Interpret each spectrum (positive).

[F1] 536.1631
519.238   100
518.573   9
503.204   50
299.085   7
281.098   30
Reads as siloxane background ion. This scan alone may not settle the call. Estimated probability 0.93. Retention 55.4 min.

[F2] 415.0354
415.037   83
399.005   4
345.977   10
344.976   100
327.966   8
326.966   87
Reads as inorganic or metal-containing ion. Estimated probability 0.80. Retention 55.5 min.

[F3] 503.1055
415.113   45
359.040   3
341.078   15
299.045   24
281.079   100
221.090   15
Reads as siloxane background ion. This scan alone may not settle the call. Estimated probability 0.93. Retention 55.5 min.

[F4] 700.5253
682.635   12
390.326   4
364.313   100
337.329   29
Best ion formula, uncertain: C39H75NO7P+. This scan alone may not settle the call. Estimated probability 0.69. Retention 55.6 min.

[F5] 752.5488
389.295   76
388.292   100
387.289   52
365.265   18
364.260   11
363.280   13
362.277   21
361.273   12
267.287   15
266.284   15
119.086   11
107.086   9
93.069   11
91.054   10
Small ions: 119.086 C9H11+, 93.069 C7H9+, 91.054 C7H7+. Retention 55.6 min.

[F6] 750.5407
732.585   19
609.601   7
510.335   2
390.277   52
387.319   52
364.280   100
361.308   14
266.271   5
The ion is C43H77NO7P+. This scan alone may not settle the call. Retention 55.6 min.

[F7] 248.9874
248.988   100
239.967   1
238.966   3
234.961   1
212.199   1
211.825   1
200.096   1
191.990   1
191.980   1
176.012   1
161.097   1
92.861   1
Reads as inorganic or metal-containing ion. This scan alone may not settle the call. Estimated probability 0.78. Retention 55.7 min.

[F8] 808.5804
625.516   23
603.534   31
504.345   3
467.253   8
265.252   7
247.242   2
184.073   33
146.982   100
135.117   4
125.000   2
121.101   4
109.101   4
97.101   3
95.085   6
Tentatively the lipid PC 36:2 (C44H84NO8P, [M+Na]+). This scan alone may not settle the call. Estimated probability 0.66. Retention 55.8 min.

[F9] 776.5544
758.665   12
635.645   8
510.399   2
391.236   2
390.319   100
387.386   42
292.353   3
Best ion formula, uncertain: C45H79NO7P+. This scan alone may not settle the call. Retention 55.9 min.

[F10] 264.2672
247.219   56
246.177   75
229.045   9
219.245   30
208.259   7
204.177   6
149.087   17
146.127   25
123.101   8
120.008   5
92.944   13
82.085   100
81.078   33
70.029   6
Best ion formula, uncertain: C18H34N+. May be an in-source fragment. Much of the strong signal is not assigned to this ion. Retention 55.9 min.

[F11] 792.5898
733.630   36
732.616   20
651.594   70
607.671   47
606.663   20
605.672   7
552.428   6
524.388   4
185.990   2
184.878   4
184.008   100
Best ion formula, uncertain: C46H83NO7P+. This scan alone may not settle the call. Estimated probability 0.77. Retention 55.9 min.

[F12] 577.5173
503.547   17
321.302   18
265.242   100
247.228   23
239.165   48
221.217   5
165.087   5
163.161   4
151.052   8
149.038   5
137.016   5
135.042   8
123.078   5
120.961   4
The ion is C37H69O4+. This scan alone may not settle the call. Retention 56.0 min.

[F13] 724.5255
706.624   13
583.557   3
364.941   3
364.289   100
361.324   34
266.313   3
The ion is C41H75NO7P+. Class: Glycerophospholipids. This scan alone may not settle the call. Estimated probability 0.98. Retention 56.0 min.

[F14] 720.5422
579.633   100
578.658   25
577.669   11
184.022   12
Best ion formula, uncertain: C39H77NO8P+. The selected precursor is its M+2 isotope peak. Retention 56.0 min.

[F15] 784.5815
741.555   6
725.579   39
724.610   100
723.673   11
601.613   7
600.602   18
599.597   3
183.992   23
Best ion formula, uncertain: C44H83NO8P+. This scan alone may not settle the call. Retention 56.2 min.

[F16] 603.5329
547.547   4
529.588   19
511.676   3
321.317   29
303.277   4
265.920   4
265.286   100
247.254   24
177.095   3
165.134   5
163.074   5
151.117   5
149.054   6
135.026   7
The ion is C39H71O4+. This scan alone may not settle the call. Retention 56.3 min.

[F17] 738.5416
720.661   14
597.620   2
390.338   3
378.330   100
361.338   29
The ion is C42H77NO7P+. This scan alone may not settle the call. Retention 56.3 min.

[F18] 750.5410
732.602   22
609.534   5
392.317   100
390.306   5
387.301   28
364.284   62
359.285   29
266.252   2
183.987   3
Best ion formula, uncertain: C43H77NO7P+. This scan alone may not settle the call. Retention 56.7 min.

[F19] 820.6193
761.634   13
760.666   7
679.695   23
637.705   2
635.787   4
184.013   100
Best ion formula, uncertain: C48H87NO7P+. This scan alone may not settle the call. Estimated probability 0.70. Retention 56.8 min.

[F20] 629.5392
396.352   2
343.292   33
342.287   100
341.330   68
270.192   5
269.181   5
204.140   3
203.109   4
Best ion formula, uncertain: C41H71O4+. The selected precursor is its M+2 isotope peak. Retention 56.8 min.

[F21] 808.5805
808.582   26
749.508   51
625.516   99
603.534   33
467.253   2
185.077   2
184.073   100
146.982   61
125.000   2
Precursor loses C3H9N to 749.508. Best ion formula, uncertain: C44H84NNaO8P+. Class: Glycerophospholipids. This scan alone may not settle the call. Estimated probability 0.75. Retention 56.9 min.

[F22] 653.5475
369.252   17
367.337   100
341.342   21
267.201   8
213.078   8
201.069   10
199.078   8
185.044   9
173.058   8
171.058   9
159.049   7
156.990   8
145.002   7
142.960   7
The ion is C43H73O4+. Class: Glycerolipids. This scan alone may not settle the call. Estimated probability 0.96. Retention 57.0 min.

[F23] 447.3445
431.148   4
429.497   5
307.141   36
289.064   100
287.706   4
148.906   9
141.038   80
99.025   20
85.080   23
Best ion formula, uncertain: C28H47O4+. This scan alone may not settle the call. Much of the strong signal is not assigned to this ion. Retention 57.0 min.

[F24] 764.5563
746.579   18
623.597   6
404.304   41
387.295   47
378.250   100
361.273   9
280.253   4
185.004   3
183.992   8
The ion is C44H79NO7P+. This scan alone may not settle the call. Retention 57.1 min.

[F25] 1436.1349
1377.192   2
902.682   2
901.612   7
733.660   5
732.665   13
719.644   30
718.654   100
Best ion formula, uncertain: C80H161N2O14P2+. This ion alone may not settle the call. Much of the strong signal is not assigned to this ion. Retention 57.2 min.

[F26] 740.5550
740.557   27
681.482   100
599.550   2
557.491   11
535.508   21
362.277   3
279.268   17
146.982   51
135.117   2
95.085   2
Precursor loses C3H9N to 681.482. Likely formula C40H80NO7P ([M+Na]+, ion C40H80NNaO7P+). Class: Glycerophospholipids. Estimated probability 0.87. Retention 57.2 min.

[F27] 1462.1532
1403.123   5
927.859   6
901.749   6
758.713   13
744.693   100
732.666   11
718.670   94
Best ion formula, uncertain: C80H164N2NaO14P2+. This ion alone may not settle the call. Much of the strong signal is not assigned to this ion. Retention 57.2 min.

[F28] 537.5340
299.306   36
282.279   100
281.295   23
Likely N-[2-(hexadecanoylamino)ethyl]hexadecanamide, CCCCCCCCCCCCCCCC(=O)NCCNC(=O)CCCCCCCCCCCCCCC or a close isomer (C34H68N2O2, [M+H]+). Class: Fatty Acyls. Estimated probability 0.73. Retention 57.3 min.
Structure candidates for C34H68N2O2 [M+H]+, most likely first: 0.73 N-[2-(hexadecanoylamino)ethyl]hexadecanamide, CCCCCCCCCCCCCCCC(=O)NCCNC(=O)CCCCCCCCCCCCCCC; 0.04 2-hexyl-N-[2-(2-hexyldecanoylamino)ethyl]decanamide, CCCCCCCCC(CCCCCC)C(=O)NCCNC(=O)C(CCCCCC)CCCCCCCC; 0.23 not listed

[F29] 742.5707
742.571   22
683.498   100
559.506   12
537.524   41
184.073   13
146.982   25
Precursor loses C3H9N to 683.498. Best ion formula, uncertain: C40H82NNaO7P+. Class: Glycerophospholipids. Estimated probability 0.71. Retention 57.3 min.

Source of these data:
Source: Homo sapiens
MS platform: LTQ Orbitrap Velos
Time: 3 hours
Method: lipidomics, positive mode
Material: Calu-3 2B4 cells
Treatment: MERS-CoV delta35 mutant infection
Title: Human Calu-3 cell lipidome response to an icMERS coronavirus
